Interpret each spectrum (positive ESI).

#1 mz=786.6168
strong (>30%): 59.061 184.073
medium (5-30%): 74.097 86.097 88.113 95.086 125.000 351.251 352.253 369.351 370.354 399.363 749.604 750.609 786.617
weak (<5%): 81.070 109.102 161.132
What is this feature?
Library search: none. No formula scored well. Low-mass fragments fit 95.086 C7H11+, 88.113 C5H14N+, 86.097 C5H12N+, 74.097 C4H12N+, 59.061 C2H7N2+. tR 669 s.

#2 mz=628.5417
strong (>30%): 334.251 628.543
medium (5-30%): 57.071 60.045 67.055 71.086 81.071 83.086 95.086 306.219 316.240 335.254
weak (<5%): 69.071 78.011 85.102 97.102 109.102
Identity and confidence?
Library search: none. Candidate ion formulas, none certain: C37H75NO4P+, score 0.34. Low-mass fragments fit 95.086 C7H11+, 81.071 C6H9+, 71.086 C5H11+, 60.045 C2H6NO+, 57.071 C4H9+. tR 683 s.

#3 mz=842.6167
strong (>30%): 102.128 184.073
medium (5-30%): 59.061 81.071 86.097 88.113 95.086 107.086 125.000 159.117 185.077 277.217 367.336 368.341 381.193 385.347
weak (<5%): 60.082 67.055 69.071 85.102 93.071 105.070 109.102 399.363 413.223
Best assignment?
Best ion formula, uncertain: C45H90NNaO9P+. This ion alone may not settle the call. tR 671 s.

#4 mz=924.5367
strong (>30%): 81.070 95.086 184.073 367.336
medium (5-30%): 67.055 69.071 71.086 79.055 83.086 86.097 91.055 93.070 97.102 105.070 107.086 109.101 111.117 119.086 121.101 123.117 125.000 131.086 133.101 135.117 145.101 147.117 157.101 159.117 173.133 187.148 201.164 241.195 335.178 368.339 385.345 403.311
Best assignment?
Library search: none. No formula scored well. Low-mass fragments fit 133.101 C10H13+, 105.070 C8H9+, 95.086 C7H11+, 81.070 C6H9+, 69.071 C5H9+. tR 685 s.

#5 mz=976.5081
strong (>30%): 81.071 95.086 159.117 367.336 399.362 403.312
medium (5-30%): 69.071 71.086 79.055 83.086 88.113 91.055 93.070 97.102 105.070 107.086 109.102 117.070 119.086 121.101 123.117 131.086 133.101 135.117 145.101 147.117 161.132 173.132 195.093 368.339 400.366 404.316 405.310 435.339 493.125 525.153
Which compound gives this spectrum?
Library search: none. No formula scored well. Low-mass fragments fit 133.101 C10H13+, 109.102 C8H13+, 105.070 C8H9+, 95.086 C7H11+, 81.071 C6H9+. tR 692 s.

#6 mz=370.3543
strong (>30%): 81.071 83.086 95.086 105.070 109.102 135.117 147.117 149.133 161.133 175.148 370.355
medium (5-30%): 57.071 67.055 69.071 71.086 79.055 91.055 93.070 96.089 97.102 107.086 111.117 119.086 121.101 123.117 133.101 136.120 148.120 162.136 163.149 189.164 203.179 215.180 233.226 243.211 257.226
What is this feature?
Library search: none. No formula scored well. Low-mass fragments fit 161.133 C12H17+, 147.117 C11H15+, 109.102 C8H13+, 95.086 C7H11+, 81.071 C6H9+. tR 673 s.

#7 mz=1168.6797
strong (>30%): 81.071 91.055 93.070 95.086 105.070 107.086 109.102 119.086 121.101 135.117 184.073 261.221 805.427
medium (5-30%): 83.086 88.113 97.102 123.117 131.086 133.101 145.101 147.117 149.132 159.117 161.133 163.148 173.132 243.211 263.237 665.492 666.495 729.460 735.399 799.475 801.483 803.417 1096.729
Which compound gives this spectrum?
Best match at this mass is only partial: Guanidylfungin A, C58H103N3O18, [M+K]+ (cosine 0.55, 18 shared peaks). No formula scored well. Low-mass fragments fit 107.086 C8H11+, 95.086 C7H11+, 93.070 C7H9+, 91.055 C7H7+, 81.071 C6H9+. tR 678 s.

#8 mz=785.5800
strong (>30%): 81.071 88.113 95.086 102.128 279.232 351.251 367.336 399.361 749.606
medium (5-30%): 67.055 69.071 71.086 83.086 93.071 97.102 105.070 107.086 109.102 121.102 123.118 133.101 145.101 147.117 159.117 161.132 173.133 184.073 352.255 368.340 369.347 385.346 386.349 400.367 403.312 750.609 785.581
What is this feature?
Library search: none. No formula scored well. Precursor loses HCl to 749.606. Low-mass fragments fit 109.102 C8H13+, 102.128 C6H16N+, 95.086 C7H11+, 88.113 C5H14N+, 81.071 C6H9+. tR 693 s.

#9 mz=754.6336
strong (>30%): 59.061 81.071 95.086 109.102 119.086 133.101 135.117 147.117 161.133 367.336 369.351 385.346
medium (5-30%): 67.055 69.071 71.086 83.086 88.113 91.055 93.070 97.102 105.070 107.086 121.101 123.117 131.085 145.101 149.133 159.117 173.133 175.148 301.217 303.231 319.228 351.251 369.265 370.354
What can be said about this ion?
Best ion formula, uncertain: C48H84NO5+. This ion alone may not settle the call. tR 657 s.

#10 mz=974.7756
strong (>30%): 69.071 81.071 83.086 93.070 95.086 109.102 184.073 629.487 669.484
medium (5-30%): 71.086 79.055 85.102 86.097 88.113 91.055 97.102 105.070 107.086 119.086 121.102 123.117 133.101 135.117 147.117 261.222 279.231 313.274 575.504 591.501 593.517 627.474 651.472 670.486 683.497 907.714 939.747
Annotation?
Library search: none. No formula scored well. Precursor loses H2O + NH3 to 939.747. Low-mass fragments fit 109.102 C8H13+, 95.086 C7H11+, 83.086 C6H11+, 81.071 C6H9+, 69.071 C5H9+. tR 661 s.

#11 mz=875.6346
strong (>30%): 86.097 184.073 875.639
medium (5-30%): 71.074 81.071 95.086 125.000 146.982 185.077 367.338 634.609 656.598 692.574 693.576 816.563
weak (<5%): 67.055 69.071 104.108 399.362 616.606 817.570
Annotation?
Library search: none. No formula scored well. Precursor loses C3H9N to 816.563. Low-mass fragments fit 95.086 C7H11+, 86.097 C5H12N+, 81.071 C6H9+. tR 660 s.

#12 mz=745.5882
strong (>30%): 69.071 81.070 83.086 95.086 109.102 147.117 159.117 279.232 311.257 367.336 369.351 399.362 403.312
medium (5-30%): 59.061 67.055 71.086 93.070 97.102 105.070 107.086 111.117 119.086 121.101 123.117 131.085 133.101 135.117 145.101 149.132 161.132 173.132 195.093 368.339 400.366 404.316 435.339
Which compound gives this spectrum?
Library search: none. Candidate ion formulas, none certain: C46H82O5P+, score 0.17. Low-mass fragments fit 109.102 C8H13+, 95.086 C7H11+, 83.086 C6H11+, 81.070 C6H9+, 69.071 C5H9+. tR 683 s.

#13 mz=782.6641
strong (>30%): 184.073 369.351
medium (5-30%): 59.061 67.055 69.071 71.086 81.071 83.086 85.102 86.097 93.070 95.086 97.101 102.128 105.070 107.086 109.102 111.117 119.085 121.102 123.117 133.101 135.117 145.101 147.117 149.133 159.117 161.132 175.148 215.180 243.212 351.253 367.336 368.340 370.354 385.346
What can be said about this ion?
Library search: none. No formula scored well. Low-mass fragments fit 109.102 C8H13+, 102.128 C6H16N+, 95.086 C7H11+, 81.071 C6H9+, 59.061 C2H7N2+. tR 662 s.

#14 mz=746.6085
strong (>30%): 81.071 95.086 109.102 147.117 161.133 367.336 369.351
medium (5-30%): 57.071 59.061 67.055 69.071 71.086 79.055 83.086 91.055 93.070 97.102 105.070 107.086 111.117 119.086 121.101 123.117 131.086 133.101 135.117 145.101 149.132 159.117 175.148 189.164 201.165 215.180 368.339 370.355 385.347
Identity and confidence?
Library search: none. Candidate ion formulas, none certain: C49H80NO4+, score 0.21; C42H84NO9+, score 0.16. Low-mass fragments fit 135.117 C10H15+, 133.101 C10H13+, 109.102 C8H13+, 95.086 C7H11+, 81.071 C6H9+. tR 672 s.

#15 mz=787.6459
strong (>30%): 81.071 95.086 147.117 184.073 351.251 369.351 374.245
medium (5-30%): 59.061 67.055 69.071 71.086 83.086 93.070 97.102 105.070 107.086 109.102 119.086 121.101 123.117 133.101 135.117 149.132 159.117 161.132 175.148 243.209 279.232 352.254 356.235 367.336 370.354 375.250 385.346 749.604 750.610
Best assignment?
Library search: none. No formula scored well. Low-mass fragments fit 147.117 C11H15+, 135.117 C10H15+, 109.102 C8H13+, 95.086 C7H11+, 81.071 C6H9+. tR 691 s.

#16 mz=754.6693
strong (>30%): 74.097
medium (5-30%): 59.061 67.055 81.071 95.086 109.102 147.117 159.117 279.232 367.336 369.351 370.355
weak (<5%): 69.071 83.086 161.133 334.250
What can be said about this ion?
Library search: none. No formula scored well. Low-mass fragments fit 109.102 C8H13+, 95.086 C7H11+, 81.071 C6H9+, 74.097 C4H12N+, 59.061 C2H7N2+. tR 679 s.

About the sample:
Organism: Homo sapiens
Extract: chloroform/methanol (2:1)
Material: plasma
Dataset: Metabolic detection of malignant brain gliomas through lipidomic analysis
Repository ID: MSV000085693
